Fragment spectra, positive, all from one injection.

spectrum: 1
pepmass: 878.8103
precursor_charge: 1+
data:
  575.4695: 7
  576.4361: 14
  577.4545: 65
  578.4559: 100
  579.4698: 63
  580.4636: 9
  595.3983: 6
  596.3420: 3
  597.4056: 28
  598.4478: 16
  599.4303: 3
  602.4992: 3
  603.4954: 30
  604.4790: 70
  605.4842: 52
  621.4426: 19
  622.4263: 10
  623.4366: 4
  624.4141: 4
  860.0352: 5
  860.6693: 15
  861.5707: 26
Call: Ion formula probably C55H108NO6+. A better scan would help confirm this. Some main peaks are unassigned, so the spectrum may be mixed. It comes off at 30.0 min.

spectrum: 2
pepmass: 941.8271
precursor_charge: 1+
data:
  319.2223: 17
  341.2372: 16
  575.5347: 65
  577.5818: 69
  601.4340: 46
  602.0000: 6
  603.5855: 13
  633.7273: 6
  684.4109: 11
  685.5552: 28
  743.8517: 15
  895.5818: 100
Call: Ion formula probably C59H109N2O6+. Another ion of the same compound would help confirm this. (p = 0.69). It comes off at 30.1 min.
Peaks:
685.5552: C42H73N2O5+
633.7273: C45H93+
319.2223: C15H31N2O5+

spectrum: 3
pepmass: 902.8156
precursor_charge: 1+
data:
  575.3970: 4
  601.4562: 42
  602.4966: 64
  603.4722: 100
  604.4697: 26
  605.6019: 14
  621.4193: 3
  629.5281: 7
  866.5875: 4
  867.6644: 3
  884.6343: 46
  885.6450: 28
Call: The ion is C57H108NO6+. A better scan would help confirm this. Some main peaks are unassigned, so the spectrum may be mixed. It comes off at 30.3 min.

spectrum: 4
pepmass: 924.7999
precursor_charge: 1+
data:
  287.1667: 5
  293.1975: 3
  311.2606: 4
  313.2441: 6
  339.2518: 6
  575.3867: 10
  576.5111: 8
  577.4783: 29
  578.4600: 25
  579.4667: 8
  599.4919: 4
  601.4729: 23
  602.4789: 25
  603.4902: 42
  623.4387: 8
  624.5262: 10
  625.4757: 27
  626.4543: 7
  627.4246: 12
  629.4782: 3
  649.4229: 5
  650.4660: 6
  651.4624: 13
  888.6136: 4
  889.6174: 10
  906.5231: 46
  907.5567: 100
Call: Ion formula probably C59H106NO6+. Some main peaks are unassigned, so the spectrum may be mixed. It comes off at 30.1 min.

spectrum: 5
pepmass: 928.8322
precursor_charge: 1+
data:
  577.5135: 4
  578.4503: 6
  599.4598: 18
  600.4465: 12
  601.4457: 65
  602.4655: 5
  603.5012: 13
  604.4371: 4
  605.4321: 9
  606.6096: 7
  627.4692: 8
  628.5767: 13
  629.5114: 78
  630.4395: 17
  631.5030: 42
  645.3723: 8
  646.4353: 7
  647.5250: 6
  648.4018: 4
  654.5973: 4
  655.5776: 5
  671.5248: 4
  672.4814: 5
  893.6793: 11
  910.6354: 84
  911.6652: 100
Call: Ion formula probably C59H110NO6+. Some main peaks are unassigned, so the spectrum may be mixed. It comes off at 30.5 min.

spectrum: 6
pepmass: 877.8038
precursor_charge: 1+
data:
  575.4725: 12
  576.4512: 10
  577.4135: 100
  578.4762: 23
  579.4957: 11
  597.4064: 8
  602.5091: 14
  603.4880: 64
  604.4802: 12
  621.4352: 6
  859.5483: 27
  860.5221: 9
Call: Ion formula probably C55H106NO6+. What was isolated is the M+1 isotope of that ion. It comes off at 30.3 min.

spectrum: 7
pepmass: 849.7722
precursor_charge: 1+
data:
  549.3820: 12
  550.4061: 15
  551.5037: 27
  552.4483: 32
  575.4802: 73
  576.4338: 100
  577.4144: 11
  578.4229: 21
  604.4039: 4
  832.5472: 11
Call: Ion formula probably C53H102NO6+. What was isolated is the M+1 isotope of that ion. It comes off at 30.4 min.

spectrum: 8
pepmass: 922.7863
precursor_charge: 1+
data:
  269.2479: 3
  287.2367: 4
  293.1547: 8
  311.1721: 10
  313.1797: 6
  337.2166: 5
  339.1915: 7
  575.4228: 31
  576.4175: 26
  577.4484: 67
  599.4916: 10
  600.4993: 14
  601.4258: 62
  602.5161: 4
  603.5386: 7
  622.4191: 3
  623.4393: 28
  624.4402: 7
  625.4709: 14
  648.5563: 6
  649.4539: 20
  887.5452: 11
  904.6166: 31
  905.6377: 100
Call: Ion formula probably C59H104NO6+. Some main peaks are unassigned, so the spectrum may be mixed. It comes off at 30.5 min.

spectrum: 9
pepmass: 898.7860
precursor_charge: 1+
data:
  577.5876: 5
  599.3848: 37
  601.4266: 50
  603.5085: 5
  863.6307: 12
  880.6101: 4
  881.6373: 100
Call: Ion formula probably C57H104NO6+. A better scan would help confirm this. Some main peaks are unassigned, so the spectrum may be mixed. It comes off at 30.4 min.

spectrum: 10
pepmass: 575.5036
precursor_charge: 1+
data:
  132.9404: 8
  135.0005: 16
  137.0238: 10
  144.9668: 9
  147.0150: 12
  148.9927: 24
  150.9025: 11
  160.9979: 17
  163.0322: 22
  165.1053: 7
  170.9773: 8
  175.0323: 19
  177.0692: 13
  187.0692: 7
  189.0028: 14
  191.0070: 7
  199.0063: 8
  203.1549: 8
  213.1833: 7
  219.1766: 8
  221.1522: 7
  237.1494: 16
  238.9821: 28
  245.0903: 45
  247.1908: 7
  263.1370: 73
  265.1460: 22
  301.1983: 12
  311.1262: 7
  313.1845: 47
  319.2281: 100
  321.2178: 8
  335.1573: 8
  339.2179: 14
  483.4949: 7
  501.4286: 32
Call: Ion formula probably C37H67O4+. Some main peaks are unassigned, so the spectrum may be mixed. It comes off at 29.8 min.

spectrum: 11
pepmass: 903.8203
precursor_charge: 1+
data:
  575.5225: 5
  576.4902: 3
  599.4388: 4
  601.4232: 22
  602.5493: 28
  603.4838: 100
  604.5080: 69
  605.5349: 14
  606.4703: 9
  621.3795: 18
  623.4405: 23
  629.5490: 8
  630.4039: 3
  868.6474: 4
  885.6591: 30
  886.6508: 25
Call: Ion formula probably C57H108NO6+. What was isolated is the M+1 isotope of that ion. (p = 0.73). It comes off at 30.3 min.

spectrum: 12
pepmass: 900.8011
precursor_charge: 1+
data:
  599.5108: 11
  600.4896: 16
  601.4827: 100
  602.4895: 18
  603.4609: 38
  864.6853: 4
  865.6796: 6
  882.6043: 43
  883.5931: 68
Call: Ion formula probably C57H106NO6+. It comes off at 29.8 min.
Peaks:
603.4609: C37H63O6+
601.4827: C38H65O5+

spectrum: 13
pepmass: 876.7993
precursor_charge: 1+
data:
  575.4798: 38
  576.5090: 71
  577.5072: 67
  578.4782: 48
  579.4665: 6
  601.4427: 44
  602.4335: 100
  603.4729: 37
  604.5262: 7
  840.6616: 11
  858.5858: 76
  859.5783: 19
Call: Ion formula probably C55H106NO6+. Some main peaks are unassigned, so the spectrum may be mixed. It comes off at 30.2 min.

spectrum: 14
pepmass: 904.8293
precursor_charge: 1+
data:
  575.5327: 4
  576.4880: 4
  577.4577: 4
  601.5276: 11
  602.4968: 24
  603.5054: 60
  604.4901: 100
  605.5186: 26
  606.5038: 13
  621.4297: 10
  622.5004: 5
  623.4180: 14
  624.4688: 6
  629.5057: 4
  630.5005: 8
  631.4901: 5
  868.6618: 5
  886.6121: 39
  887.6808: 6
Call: Ion formula probably C57H110NO6+. A better scan would help confirm this. Some main peaks are unassigned, so the spectrum may be mixed. It comes off at 30.1 min.

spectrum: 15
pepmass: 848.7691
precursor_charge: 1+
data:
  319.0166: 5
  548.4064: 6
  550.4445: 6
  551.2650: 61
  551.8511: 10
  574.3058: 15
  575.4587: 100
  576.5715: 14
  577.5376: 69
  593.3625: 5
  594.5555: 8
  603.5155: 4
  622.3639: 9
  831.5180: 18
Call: Ion formula probably C53H102NO6+. A better scan would help confirm this. Some main peaks are unassigned, so the spectrum may be mixed. It comes off at 30.0 min.

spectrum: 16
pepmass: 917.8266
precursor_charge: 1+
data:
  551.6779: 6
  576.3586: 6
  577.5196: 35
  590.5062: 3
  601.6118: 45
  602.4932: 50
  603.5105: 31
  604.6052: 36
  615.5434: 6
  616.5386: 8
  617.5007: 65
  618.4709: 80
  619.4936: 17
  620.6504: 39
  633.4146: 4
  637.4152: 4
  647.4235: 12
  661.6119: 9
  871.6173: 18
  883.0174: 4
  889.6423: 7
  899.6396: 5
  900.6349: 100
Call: Ion formula probably C57H109N2O6+. Another ion of the same compound would help confirm this. (p = 0.58). It comes off at 30.0 min.
Peaks:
619.4936: C38H67O6+
615.5434: C39H71N2O3+
604.6052: C40H78NO2+
603.5105: C37H67N2O4+

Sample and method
Species: Mus musculus
Mass spectrometer: LTQ-FT Thermo Scientific
Material: hepatocyte lipid droplets
Genotype: wild type
Method: phospholipid positive mode LC-MS, FT-ICR
Treatment: fasted, normal chow diet
Study: MetaboLights MTBLS26 - GNPS Lipidomic analysis of lipid droplets from murine hepatocytes reveals distinct signatures for nutritional stress.
